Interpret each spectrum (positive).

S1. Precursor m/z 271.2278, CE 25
high (above 25% of base peak): 81.0709 [C6H9+] / 83.0864 [C6H11+] / 95.0865 [C7H11+] / 97.1020 [C7H13+] / 109.1021 [C8H13+] / 111.1179 [C8H15+] / 123.1173 [C9H15+] / 133.1015 [C10H13+] / 135.1176 [C10H15+] / 137.1335 [C10H17+] / 147.1176 [C11H15+] / 151.1133 / 165.1289 / 217.1972 [C16H25+ (loss of 3 H2O)] / 225.2222 [C15H29O+ (loss of CH2O2)] / 229.1441 / 235.2074 [C16H27O+ (loss of 2 H2O)] / 271.2289 [C16H31O3+ precursor]
Call: C16H31O3+; most likely C16H30O3 as [M+H]+. No structure assigned. Confidence 0.89. RT 8.7 min.

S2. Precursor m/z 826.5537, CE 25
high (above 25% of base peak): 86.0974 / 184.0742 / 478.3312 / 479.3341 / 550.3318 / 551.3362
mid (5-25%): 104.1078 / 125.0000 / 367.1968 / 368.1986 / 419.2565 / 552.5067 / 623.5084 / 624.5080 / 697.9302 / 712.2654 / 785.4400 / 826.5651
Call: Small ions: 104.1078 C5H14NO+, 86.0974 C5H12N+. No formula scored well. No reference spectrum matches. RT 8.8 min.

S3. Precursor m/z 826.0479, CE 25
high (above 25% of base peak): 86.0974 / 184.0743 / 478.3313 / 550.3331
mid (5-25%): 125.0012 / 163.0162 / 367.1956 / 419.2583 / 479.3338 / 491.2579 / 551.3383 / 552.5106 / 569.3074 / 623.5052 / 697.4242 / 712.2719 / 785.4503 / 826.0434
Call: Small ions: 86.0974 C5H12N+. No formula scored well. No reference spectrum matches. RT 8.8 min.

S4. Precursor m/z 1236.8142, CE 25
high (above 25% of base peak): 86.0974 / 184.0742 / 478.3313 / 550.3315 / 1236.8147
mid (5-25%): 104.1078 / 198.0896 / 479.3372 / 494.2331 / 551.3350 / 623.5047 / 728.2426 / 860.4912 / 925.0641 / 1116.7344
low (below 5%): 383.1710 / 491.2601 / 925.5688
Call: Small ions: 104.1078 C5H14NO+, 86.0974 C5H12N+. Commonly read as 104.1078 (choline), though other structures fit. No formula scored well. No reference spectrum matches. RT 8.8 min.

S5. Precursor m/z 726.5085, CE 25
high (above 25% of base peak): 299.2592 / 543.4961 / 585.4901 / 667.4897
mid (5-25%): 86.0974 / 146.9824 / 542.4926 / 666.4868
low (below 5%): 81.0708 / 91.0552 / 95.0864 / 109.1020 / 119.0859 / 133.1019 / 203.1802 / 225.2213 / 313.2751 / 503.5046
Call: C40H73NO8P+; most likely C40H72NO8P as [M+H]+. No structure assigned. The spectrum may be mixed. RT 8.8 min.

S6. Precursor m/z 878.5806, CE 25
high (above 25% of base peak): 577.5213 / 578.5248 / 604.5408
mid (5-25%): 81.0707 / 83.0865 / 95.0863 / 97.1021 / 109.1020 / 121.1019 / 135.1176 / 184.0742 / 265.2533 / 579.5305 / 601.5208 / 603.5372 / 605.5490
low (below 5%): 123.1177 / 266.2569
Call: Small ions: 135.1176 C10H15+, 109.1020 C8H13+, 97.1021 C7H13+, 95.0863 C7H11+, 83.0865 C6H11+, 81.0707 C6H9+. No formula scored well. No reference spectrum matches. RT 8.8 min.

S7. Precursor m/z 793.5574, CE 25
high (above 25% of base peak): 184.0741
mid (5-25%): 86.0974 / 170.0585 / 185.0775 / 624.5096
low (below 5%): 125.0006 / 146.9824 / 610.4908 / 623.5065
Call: Best ion formula, uncertain: C45H79NO8P+. The spectrum may be mixed. RT 8.9 min.

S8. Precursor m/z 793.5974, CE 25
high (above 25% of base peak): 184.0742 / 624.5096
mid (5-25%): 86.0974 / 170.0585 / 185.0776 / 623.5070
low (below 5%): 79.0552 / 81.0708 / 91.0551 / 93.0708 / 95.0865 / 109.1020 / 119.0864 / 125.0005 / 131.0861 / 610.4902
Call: Likely the lipid PC O-38:6 (C46H82NO7P, [M+H]+). What was isolated is the M+1 isotope of that ion. Confidence 0.83. RT 8.9 min.

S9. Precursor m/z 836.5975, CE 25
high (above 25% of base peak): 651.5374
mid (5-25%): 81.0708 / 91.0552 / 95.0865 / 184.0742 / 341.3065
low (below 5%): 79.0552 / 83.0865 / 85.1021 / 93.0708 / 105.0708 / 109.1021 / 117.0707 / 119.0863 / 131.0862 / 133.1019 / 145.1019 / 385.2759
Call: Small ions: 95.0865 C7H11+, 91.0552 C7H7+, 81.0708 C6H9+. No formula scored well. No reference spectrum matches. The spectrum may be mixed. RT 8.9 min.

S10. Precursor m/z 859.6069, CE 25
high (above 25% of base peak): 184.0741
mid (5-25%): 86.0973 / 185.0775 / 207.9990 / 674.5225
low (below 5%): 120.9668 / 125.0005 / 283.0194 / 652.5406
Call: Lipid PC 42:8 (C50H84NO8P, [M+H]+); chains and positions are not fixed. What was isolated is the M+1 isotope of that ion. Confidence 0.90. RT 8.9 min.

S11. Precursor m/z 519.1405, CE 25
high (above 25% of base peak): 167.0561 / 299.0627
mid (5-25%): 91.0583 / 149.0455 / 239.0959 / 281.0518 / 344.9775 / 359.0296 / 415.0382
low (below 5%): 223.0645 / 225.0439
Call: Reads as siloxane background ion. Confidence 0.95. RT 9.0 min.

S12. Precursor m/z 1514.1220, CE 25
high (above 25% of base peak): 184.0739
mid (5-25%): 732.5562 / 782.5717
low (below 5%): 86.0973 [C5H12N+] / 185.0769
Call: Likely the lipid PC 33:1 (C41H80NO8P, [2M+Na]+). Another ion of the same compound would help confirm this. Confidence 0.83. RT 9.0 min.

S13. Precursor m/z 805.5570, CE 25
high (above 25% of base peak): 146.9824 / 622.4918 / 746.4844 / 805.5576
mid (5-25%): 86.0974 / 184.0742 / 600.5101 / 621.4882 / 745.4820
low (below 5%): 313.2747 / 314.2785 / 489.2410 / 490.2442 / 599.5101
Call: Likely the lipid PC 36:4 (C44H80NO8P, [M+Na]+). What was isolated is the M+1 isotope of that ion. Confidence 0.89. RT 9.0 min.

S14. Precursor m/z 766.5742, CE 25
high (above 25% of base peak): 625.5129 [C40H67NO4+•]
mid (5-25%): 95.0865 [C7H11+] / 623.5070 / 624.5099
low (below 5%): 79.0552 / 81.0708 [C6H9+] / 83.0865 / 85.1021 / 91.0551 [C7H7+] / 93.0708 / 105.0708 / 109.1021 / 117.0706 / 119.0863 / 131.0863 / 184.0744 / 314.2779
Call: Best ion formula, uncertain: C44H81NO7P+. Confidence 0.82. The spectrum may be mixed. RT 9.1 min.

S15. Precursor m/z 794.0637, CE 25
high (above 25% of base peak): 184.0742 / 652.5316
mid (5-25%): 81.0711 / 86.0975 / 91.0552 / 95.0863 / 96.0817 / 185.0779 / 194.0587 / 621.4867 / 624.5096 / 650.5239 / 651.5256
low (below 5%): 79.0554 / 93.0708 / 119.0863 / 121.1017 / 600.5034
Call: Small ions: 96.0817 C6H10N+, 95.0863 C7H11+, 91.0552 C7H7+, 86.0975 C5H12N+, 81.0711 C6H9+. No formula scored well. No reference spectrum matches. RT 9.1 min.

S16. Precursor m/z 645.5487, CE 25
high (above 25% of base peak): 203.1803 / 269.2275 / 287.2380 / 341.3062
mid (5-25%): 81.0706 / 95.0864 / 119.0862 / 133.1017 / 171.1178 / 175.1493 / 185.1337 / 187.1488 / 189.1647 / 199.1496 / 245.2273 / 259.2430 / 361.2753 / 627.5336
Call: Ion formula C41H73O5+; adduct and structure open. RT 9.1 min.

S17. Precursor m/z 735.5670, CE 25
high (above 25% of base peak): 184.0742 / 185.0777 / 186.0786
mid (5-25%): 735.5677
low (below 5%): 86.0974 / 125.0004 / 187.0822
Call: Tentative formulas, best first: C39H80N2O8P+, score 0.39. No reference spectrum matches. RT 9.1 min.

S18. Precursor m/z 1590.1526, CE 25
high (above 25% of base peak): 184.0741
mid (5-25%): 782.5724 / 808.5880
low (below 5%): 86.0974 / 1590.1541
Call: Likely the lipid PC 36:3 (C44H82NO8P, [2M+Na]+). Another ion of the same compound would help confirm this. Confidence 0.71. RT 9.1 min.

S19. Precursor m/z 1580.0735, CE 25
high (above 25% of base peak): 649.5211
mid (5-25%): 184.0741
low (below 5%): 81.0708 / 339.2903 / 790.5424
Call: Ion formula C90H153N2O16P2+; adduct and structure open. Another ion of the same compound would help confirm this. Some main peaks are unassigned, so the spectrum may be mixed. RT 9.2 min.

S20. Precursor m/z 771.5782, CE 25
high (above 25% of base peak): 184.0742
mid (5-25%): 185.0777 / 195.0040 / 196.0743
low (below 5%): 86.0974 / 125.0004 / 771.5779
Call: Lipid PE 38:3 (C43H80NO8P, [M+H]+); chains and positions are not fixed. What was isolated is the M+1 isotope of that ion. Confidence 0.92. RT 9.2 min.

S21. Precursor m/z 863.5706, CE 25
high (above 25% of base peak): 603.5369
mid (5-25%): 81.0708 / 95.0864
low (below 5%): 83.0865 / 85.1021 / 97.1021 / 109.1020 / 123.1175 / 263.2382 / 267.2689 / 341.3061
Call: Ion formula C45H84O13P+; adduct and structure open. RT 9.2 min.

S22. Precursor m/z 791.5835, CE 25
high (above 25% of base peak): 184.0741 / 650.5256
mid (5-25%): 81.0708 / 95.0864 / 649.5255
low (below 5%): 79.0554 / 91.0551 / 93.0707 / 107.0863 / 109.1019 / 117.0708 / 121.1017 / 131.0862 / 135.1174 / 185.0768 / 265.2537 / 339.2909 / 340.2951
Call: Small ions: 95.0864 C7H11+, 81.0708 C6H9+. No formula scored well. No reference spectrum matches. The spectrum may be mixed. RT 9.2 min.

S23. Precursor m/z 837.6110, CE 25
high (above 25% of base peak): 184.0742 [C5H15NO4P+] / 652.5414
mid (5-25%): 86.0974 [C5H12N+] / 185.0777 / 186.0784
low (below 5%): 95.0864 / 125.0004 / 222.0898 / 651.5349 / 837.6126 [C47H86N2O8P+ precursor]
Call: Best ion formula, uncertain: C47H86N2O8P+. Another ion of the same compound would help confirm this. Confidence 0.82. RT 9.3 min.

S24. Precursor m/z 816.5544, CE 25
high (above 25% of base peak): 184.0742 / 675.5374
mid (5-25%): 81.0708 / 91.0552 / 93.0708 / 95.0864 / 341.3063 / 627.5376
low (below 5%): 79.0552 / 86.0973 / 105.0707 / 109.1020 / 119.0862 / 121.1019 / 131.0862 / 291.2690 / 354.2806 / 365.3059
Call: Ion formula C47H79NO8P+; adduct and structure open. RT 9.3 min.

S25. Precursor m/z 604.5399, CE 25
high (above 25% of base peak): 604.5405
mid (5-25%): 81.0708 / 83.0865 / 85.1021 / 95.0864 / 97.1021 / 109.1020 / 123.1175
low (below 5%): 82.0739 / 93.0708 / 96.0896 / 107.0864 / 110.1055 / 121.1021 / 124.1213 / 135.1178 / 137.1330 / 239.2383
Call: Small ions: 137.1330 C10H17+, 135.1178 C10H15+, 123.1175 C9H15+, 109.1020 C8H13+, 107.0864 C8H11+, 97.1021 C7H13+, 95.0864 C7H11+, 93.0708 C7H9+, 85.1021 C6H13+, 83.0865 C6H11+, 81.0708 C6H9+. No formula scored well. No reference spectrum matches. RT 9.4 min.

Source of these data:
Instrument: Thermo Q Exactive Plus Orbitrap
Run type: pooled QC
Method: positive mode, reversed phase C18
This injection: chromatography: Reversed phase; ACQUITY UPLC CSH C18 (100 x 2.1mm,1.7um); material: Liver
Study: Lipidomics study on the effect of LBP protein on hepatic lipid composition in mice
